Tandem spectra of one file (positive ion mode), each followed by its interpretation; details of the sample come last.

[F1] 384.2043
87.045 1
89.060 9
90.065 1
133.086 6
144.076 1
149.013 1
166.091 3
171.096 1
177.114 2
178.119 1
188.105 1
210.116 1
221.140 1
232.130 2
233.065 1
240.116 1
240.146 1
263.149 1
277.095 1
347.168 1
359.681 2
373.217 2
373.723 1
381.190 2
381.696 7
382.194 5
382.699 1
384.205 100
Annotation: Low-mass fragments fit 89.060 C4H9O2+, 87.045 C4H7O2+. RT 4.7 min.

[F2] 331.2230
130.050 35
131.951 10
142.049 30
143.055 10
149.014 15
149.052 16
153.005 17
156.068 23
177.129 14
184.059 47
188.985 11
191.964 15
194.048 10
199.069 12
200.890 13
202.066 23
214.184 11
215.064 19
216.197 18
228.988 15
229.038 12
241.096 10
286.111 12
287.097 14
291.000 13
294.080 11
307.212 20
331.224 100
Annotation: Low-mass fragments fit 130.050 C5H8NO3+. RT 5.5 min.

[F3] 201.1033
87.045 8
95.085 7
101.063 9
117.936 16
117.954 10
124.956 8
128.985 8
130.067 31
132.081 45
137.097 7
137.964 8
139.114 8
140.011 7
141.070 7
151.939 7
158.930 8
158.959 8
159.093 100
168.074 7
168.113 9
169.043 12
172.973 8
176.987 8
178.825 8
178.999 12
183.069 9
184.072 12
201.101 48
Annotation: Neutral losses: C2H2O to 159.093. Low-mass fragments fit 159.093 C10H11N2+, 137.097 C9H13O+. RT 4.2 min.

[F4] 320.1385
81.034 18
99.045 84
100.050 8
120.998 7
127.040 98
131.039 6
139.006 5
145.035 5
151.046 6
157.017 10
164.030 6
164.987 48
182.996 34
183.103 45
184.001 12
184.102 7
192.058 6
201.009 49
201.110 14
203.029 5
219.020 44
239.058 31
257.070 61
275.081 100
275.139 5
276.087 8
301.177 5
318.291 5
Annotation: Neutral losses: C2H7N to 275.081. Low-mass fragments fit 127.040 C6H7O3+, 99.045 C5H7O2+, 81.034 C5H5O+. RT 6.0 min.

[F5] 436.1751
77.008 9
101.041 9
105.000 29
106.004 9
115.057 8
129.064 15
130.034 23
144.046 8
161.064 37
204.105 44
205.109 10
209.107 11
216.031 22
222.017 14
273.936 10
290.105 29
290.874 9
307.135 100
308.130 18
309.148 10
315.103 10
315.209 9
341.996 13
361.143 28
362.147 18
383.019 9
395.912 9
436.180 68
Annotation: C17H30N3O8S+; most likely C17H29N3O8S as [M+H]+. No structure assigned. Likely class: Carboxylic acids and derivatives. This scan alone may not settle the call. Confidence 0.91. RT 4.3 min.
Candidates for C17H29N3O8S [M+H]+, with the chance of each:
  CCCCOC(=O)CCSCC(NC(=O)CCC(N)C(=O)O)C(=O)NCC(=O)O (in silico), p=0.19
  something else, p=0.81
Assigned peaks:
  m/z 436.180 C17H30N3O8S+ precursor
  m/z 315.103 C13H19N2O5S+
  m/z 309.148 C15H21N2O5+
  m/z 308.130 C11H22N3O5S+
  m/z 307.135 C12H23N2O5S+
  m/z 290.105 C15H16NO5+
  m/z 161.064 C7H13O2S+
  m/z 115.057 C6H11S+

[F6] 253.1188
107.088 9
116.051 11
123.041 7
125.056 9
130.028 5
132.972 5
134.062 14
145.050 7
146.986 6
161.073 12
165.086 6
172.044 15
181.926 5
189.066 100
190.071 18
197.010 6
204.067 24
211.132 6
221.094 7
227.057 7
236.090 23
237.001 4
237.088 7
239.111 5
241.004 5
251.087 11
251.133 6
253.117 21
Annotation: Ranked ion formulas (unconfirmed): C12H17N2O4+, score 0.80. If right, neutral C12H16N2O4, [M+H]+. Under C12H17N2O4+: assigned ions: 237.088 C11H13N2O4+, 221.094 C11H13N2O3+, 204.067 C11H10NO3+, 189.066 C10H9N2O2+, 145.050 C6H9O4+, 125.056 C2H9N2O4+, 123.041 C2H7N2O4+, 116.051 C8H6N+. RT 4.4 min.

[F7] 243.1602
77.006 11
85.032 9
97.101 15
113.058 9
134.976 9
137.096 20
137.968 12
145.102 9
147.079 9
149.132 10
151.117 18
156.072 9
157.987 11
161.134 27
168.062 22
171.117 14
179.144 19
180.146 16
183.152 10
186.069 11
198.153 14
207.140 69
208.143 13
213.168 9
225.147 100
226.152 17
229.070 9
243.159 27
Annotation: Neutral losses: 2 H2O to 207.140. Low-mass fragments fit 171.117 C13H15+. RT 6.4 min.

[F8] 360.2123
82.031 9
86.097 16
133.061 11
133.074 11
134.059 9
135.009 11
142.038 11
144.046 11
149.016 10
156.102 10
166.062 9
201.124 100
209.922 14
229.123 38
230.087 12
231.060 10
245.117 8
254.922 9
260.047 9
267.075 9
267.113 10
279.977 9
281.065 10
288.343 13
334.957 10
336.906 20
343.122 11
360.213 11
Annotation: Ion formula probably C16H30N3O6+. This scan alone may not settle the call. Confidence 0.77. RT 4.1 min.
Candidates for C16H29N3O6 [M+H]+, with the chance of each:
  Asp-Ile-Ile, CCC(C)C(NC(=O)C(NC(=O)C(N)CC(=O)O)C(C)CC)C(=O)O, p=0.06
  Leu-Asp-Ile, CCC(C)C(NC(=O)C(CC(=O)O)NC(=O)C(N)CC(C)C)C(=O)O, p=0.05
  Glu-Val-Leu, CC(C)CC(NC(=O)C(NC(=O)C(N)CCC(=O)O)C(C)C)C(=O)O, p=0.03
  something else, p=0.86
Assigned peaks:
  m/z 360.213 C16H30N3O6+ precursor
  m/z 267.113 C13H17NO5+•
  m/z 229.123 C15H17O2+
  m/z 201.124 C9H17N2O3+
  m/z 166.062 C7H8N3O2+
  m/z 144.046 C9H6NO+
  m/z 142.038 C5H6N2O3+•
  m/z 133.061 C4H9N2O3+
  m/z 86.097 C5H12N+

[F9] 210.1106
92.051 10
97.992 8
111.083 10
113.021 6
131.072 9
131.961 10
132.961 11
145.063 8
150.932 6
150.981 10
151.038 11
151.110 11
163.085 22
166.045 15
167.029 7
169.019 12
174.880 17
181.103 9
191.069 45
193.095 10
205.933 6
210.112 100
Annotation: Neutral losses: C3H9N to 151.038. Low-mass fragments fit 131.072 C6H11O3+. RT 3.9 min.

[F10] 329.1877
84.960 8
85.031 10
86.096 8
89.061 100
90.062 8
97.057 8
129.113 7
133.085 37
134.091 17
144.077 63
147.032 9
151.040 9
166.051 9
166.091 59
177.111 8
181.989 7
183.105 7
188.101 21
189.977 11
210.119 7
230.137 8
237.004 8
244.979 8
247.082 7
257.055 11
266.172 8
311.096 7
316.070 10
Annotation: Low-mass fragments fit 89.061 C4H9O2+, 86.096 C5H12N+. RT 4.5 min.

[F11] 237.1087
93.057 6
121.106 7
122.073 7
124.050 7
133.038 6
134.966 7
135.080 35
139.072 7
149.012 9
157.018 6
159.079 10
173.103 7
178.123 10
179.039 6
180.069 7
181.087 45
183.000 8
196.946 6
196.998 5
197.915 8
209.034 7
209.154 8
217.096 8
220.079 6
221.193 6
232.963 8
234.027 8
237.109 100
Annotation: Not annotated. RT 6.3 min.

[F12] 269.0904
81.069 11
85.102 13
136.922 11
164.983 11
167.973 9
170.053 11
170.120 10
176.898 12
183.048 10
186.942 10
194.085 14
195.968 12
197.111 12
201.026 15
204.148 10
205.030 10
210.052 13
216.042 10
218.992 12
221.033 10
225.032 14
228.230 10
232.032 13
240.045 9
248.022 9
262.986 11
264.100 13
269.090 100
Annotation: Ion formula probably C13H14N2NaO3+. This ion alone may not settle the call. RT 4.3 min.

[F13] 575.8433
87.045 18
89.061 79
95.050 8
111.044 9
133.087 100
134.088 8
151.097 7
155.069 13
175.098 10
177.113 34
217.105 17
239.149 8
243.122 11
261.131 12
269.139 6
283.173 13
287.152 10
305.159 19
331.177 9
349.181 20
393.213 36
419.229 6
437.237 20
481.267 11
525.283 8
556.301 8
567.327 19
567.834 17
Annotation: Low-mass fragments fit 133.087 C6H13O3+, 95.050 C6H7O+, 89.061 C4H9O2+, 87.045 C4H7O2+. RT 4.9 min.

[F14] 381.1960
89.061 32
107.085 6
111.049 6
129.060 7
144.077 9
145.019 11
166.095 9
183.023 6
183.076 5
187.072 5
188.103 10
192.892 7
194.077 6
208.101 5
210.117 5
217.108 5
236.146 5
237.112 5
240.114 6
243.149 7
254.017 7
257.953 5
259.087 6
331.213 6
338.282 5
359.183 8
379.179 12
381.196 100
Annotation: Low-mass fragments fit 144.077 C5H10N3O2+, 89.061 C4H9O2+. RT 4.7 min.

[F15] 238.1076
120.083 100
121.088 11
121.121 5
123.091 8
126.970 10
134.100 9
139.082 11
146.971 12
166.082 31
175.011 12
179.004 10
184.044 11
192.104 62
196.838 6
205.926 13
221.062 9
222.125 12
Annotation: Ion formula C12H16NO4+; adduct and structure open. This scan alone may not settle the call. Some main peaks are unassigned, so the spectrum may be mixed. RT 4.2 min.

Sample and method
Organism: Mus musculus
Instrument: maXis 4G
Preparation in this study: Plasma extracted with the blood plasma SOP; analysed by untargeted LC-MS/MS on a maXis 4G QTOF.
Sample: group: germ-free mouse
Data set: Nobel twin study blood plasma
